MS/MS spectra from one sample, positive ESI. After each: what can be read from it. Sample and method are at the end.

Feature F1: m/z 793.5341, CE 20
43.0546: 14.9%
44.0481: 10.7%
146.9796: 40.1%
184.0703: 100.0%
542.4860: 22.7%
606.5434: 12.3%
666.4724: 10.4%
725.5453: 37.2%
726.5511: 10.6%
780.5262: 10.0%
Small ions: 44.0481 C2H6N+, 43.0546 C3H7+. The spectrum may be mixed. Retention 16.5 min.

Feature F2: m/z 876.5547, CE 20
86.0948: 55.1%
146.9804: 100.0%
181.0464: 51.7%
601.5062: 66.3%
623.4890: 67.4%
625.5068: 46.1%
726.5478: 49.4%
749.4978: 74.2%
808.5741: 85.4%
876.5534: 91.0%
Small ions: 86.0948 C5H12N+. Possible markers: 86.0948 (leucine or isoleucine immonium). Retention 16.5 min.

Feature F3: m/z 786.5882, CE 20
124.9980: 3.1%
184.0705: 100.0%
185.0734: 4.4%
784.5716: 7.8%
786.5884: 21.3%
Ion formula probably C44H85NO8P+. This scan alone may not settle the call. Retention 16.4 min.
Peak formulas, by exact mass: 184.0705 C5H15NO4P+; 786.5884 C44H85NO8P+ (precursor)

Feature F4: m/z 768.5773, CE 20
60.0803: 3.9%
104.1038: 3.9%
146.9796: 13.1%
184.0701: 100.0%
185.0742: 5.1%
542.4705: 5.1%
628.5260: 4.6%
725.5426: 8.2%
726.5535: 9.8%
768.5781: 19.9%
Ion formula C44H83NO7P+; adduct and structure open. Likely class: Glycerophospholipids. This scan alone may not settle the call. Retention 16.5 min.
Peak formulas, by exact mass: 628.5260 C40H70NO4+; 725.5426 C42H78O7P+ (C2H5N lost); 768.5781 C44H83NO7P+ (precursor)

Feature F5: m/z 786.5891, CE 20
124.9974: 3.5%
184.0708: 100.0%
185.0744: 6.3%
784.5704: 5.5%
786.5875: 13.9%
Ion formula C44H85NO8P+; adduct and structure open. Likely class: Glycerophospholipids. This scan alone may not settle the call. Retention 16.4 min.
Peak formulas, by exact mass: 184.0708 C5H15NO4P+; 786.5875 C44H85NO8P+ (precursor)

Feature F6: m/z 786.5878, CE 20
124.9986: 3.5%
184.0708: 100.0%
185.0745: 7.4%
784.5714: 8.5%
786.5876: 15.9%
Ion formula probably C44H85NO8P+. This scan alone may not settle the call. Retention 16.4 min.
Peak formulas, by exact mass: 184.0708 C5H15NO4P+; 786.5876 C44H85NO8P+ (precursor)

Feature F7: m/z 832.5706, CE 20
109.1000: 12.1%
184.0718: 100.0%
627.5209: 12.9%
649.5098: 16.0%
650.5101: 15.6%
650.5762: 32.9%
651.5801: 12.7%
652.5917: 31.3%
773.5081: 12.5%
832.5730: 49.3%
Tentatively the lipid PC 40:7 (C48H82NO8P, [M+H]+). This scan alone may not settle the call. Retention 16.4 min.
Peak formulas, by exact mass: 109.1000 C8H13+; 184.0718 C5H15NO4P+; 773.5081 C45H74O8P+ (C3H9N lost); 832.5730 C48H83NO8P+ (precursor)

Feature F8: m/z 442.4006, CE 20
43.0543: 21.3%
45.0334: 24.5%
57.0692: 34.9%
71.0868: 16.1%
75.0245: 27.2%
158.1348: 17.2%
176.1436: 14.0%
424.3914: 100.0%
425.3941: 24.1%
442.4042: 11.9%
Neutral losses: H2O to 424.3914. Tentative formulas, best first: C30H52NO+, score 0.91. The first would be C30H51NO as [M+H]+. Assuming C30H52NO+: assigned ions: 424.3914 C30H50N+, 176.1436 C12H18N+, 71.0868 C5H11+, 57.0692 C4H9+, 45.0334 C2H5O+, 43.0543 C3H7+. Retention 16.4 min.

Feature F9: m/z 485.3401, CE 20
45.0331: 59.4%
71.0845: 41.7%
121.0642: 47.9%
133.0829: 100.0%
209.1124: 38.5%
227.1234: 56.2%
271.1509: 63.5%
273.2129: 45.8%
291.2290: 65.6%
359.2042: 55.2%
Small ions: 71.0845 C5H11+, 45.0331 C2H5O+. Retention 16.5 min.

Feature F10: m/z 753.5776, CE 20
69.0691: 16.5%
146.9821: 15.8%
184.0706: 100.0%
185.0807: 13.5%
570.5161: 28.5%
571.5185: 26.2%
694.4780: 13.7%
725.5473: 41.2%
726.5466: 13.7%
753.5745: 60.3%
Neutral losses: C2H4 to 725.5473. Small ions: 69.0691 C5H9+. Retention 16.4 min.

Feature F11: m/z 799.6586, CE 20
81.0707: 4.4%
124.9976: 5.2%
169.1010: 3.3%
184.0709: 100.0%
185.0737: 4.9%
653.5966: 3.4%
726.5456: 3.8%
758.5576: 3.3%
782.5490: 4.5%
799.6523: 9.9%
Likely formula C46H91N2O6P ([M+H]+, ion C46H92N2O6P+). Retention 16.4 min.
Peak formulas, by exact mass: 81.0707 C6H9+; 184.0709 C5H15NO4P+

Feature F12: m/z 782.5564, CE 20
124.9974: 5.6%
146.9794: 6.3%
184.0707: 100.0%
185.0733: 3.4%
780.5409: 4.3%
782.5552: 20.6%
Ion formula probably C44H81NO8P+. Likely class: Glycerophospholipids. Retention 16.5 min.
Peak formulas, by exact mass: 124.9974 C2H6O4P+; 184.0707 C5H15NO4P+

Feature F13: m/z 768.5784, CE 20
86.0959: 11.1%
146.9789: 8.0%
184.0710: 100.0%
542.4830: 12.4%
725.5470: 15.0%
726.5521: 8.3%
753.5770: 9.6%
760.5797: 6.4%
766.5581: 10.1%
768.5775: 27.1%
Ion formula C44H83NO7P+; adduct and structure open. Likely class: Glycerophospholipids. This scan alone may not settle the call. Retention 16.4 min.
Peak formulas, by exact mass: 86.0959 C5H12N+; 184.0710 C5H15NO4P+; 725.5470 C42H78O7P+ (C2H5N lost); 768.5775 C44H83NO7P+ (precursor)

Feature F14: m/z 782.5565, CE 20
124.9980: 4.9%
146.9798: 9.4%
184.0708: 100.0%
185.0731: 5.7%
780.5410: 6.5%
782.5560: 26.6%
Ion formula probably C44H81NO8P+. Likely class: Glycerophospholipids. Retention 16.5 min.
Peak formulas, by exact mass: 124.9980 C2H6O4P+; 184.0708 C5H15NO4P+; 782.5560 C44H81NO8P+ (precursor)

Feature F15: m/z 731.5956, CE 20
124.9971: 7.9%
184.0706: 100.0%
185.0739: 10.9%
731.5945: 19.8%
Ion formula C41H84N2O6P+; adduct and structure open. Likely class: Sphingolipids. This scan alone may not settle the call. Retention 16.5 min.
Peak formulas, by exact mass: 124.9971 C4HN2O3+; 184.0706 C5H15NO4P+; 731.5945 C41H84N2O6P+ (precursor)

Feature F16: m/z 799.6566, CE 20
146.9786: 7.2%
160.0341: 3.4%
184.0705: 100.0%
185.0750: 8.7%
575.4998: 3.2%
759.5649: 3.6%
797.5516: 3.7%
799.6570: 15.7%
Likely formula C46H91N2O6P ([M+H]+, ion C46H92N2O6P+). This scan alone may not settle the call. Retention 16.4 min.
Peak formulas, by exact mass: 184.0705 C5H15NO4P+; 799.6570 C46H92N2O6P+ (precursor)

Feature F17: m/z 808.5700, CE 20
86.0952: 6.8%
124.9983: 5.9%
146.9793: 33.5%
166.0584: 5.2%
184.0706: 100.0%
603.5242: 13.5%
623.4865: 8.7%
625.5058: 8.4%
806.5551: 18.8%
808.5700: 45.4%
Tentatively the lipid PC 38:6 (C46H80NO8P, [M+H]+). What was isolated is the M+2 isotope of that ion. Retention 16.4 min.

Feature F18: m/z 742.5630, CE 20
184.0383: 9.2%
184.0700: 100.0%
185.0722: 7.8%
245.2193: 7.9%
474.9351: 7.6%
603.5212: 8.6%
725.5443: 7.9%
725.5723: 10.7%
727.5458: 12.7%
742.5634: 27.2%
Probably PC O-34:3, C42H80NO7P, as [M+H]+. This scan alone may not settle the call. Retention 16.4 min.
Peak formulas, by exact mass: 184.0383 C11H6NO2+; 725.5443 C42H78O7P+ (NH3 lost); 742.5634 C42H81NO7P+ (precursor)

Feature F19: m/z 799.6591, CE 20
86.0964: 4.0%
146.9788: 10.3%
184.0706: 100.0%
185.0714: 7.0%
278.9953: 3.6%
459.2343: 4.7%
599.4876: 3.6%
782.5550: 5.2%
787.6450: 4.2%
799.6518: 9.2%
Tentatively the lipid SM 41:2;O2 (C46H91N2O6P, [M+H]+). Retention 16.4 min.
Peak formulas, by exact mass: 184.0706 C5H15NO4P+

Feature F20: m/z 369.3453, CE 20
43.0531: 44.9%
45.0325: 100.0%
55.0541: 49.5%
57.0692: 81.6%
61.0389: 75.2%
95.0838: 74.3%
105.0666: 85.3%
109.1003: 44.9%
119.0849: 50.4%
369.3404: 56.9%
Tentative formulas, best first: C22H45N2O2+, score 0.62. The first would be C22H44N2O2 as [M+H]+. Assuming C22H45N2O2+: fragments: 119.0849 C9H11+, 109.1003 C8H13+, 105.0666 C3H9N2O2+, 95.0838 C7H11+, 57.0692 C4H9+, 55.0541 C4H7+, 45.0325 C2H5O+, 43.0531 C3H7+. Retention 16.5 min.

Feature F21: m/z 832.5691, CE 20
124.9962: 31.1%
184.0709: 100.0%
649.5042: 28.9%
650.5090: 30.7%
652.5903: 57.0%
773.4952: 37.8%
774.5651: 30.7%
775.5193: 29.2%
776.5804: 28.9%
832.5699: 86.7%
Neutral losses: C3H9N to 773.4952. Retention 16.4 min.

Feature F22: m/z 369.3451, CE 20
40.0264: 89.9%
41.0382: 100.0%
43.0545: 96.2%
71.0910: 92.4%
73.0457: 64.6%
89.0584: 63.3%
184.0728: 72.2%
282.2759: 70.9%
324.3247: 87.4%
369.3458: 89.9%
Neutral losses: CH3NO to 324.3247. Small ions: 89.0584 C4H9O2+, 43.0545 C3H7+, 41.0382 C3H5+. Possible markers: 89.0584 (polyethylene glycol unit). Retention 16.4 min.

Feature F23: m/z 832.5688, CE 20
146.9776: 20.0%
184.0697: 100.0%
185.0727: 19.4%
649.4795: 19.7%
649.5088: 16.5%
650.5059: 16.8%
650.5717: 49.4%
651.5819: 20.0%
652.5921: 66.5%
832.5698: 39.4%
Not annotated. Retention 16.5 min.

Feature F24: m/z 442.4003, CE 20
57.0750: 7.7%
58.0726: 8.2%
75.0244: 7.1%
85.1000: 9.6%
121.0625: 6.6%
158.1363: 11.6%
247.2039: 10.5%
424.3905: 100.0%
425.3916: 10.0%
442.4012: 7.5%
Neutral losses: H2O to 424.3905. Tentative formulas, best first: C30H52NO+, score 0.93. The first would be C30H51NO as [M+H]+. Assuming C30H52NO+: fragment formulas: 424.3905 C30H50N+, 247.2039 C17H27O+, 121.0625 C8H9O+, 85.1000 C6H13+. Retention 16.4 min.

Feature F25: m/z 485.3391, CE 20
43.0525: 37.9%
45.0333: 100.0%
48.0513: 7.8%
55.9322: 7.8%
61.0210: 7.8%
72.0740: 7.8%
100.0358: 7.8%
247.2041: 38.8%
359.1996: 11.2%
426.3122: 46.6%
Small ions: 45.0333 C2H5O+, 43.0525 C3H7+. Retention 16.4 min.

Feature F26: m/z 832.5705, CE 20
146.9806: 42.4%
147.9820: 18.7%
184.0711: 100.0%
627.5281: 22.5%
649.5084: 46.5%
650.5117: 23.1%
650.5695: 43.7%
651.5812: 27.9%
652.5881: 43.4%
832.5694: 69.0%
Ion formula probably C46H84NNaO8P+. This ion alone may not settle the call. Retention 16.5 min.
Peak formulas, by exact mass: 146.9806 C2H5NaO4P+; 832.5694 C46H84NNaO8P+ (precursor)

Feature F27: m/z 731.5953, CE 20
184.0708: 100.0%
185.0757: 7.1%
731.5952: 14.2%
Ion formula probably C41H84N2O6P+. Likely class: Sphingolipids. This scan alone may not settle the call. Retention 16.5 min.
Peak formulas, by exact mass: 184.0708 C5H15NO4P+; 731.5952 C41H84N2O6P+ (precursor)

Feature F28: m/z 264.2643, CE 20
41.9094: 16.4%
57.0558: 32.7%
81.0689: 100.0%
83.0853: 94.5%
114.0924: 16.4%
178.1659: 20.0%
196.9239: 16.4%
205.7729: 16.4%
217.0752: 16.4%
Tentative formulas, best first: C18H34N+, score 0.35. Retention 16.4 min.

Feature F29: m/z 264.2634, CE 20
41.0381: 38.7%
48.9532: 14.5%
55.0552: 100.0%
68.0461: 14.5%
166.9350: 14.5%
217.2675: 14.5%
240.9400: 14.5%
Small ions: 55.0552 C4H7+, 41.0381 C3H5+. Retention 16.4 min.

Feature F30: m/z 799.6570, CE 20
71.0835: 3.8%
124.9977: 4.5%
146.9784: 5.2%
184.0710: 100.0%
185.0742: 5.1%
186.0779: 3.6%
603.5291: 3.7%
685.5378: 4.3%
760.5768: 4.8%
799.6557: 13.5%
Probably SM 41:2;O2, C46H91N2O6P, as [M+H]+. Retention 16.4 min.
Peak formulas, by exact mass: 184.0710 C5H15NO4P+; 799.6557 C46H92N2O6P+ (precursor)

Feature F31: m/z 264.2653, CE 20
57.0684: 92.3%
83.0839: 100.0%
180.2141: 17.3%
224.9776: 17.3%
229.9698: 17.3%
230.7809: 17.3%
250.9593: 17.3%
Tentative formulas, best first: C18H34N+, score 0.60. Assuming C18H34N+: main product ions: 83.0839 C6H11+, 57.0684 C4H9+. Retention 16.4 min.

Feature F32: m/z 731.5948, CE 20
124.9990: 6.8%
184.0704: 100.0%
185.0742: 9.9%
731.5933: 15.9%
Ion formula C41H84N2O6P+; adduct and structure open. Likely class: Sphingolipids. This scan alone may not settle the call. Retention 16.5 min.
Peak formulas, by exact mass: 184.0704 C5H15NO4P+

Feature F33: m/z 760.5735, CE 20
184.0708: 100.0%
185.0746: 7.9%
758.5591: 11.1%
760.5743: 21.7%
Likely formula C42H82NO8P ([M+H]+, ion C42H83NO8P+). Likely class: Glycerophospholipids. This scan alone may not settle the call. Retention 16.4 min.
Peak formulas, by exact mass: 184.0708 C5H15NO4P+; 760.5743 C42H83NO8P+ (precursor)

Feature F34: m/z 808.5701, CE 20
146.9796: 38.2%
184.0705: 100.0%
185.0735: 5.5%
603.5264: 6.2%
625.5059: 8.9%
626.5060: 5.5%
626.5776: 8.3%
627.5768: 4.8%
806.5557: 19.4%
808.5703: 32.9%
Ion formula probably C46H81NO8P+. What was isolated is the M+2 isotope of that ion. Retention 16.4 min.

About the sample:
Organism: Homo sapiens
Mass spectrometer: Bruker TIMS tof MS
Sample metadata: extract: FASP filtrate; material: urine; factor: Metabolite peak Area; chromatography: Reversed phase; Bruker Intensity Solo 1.8 C18-2 (2.1 × 100 mm 1.8 μm 90 Å)
Dataset: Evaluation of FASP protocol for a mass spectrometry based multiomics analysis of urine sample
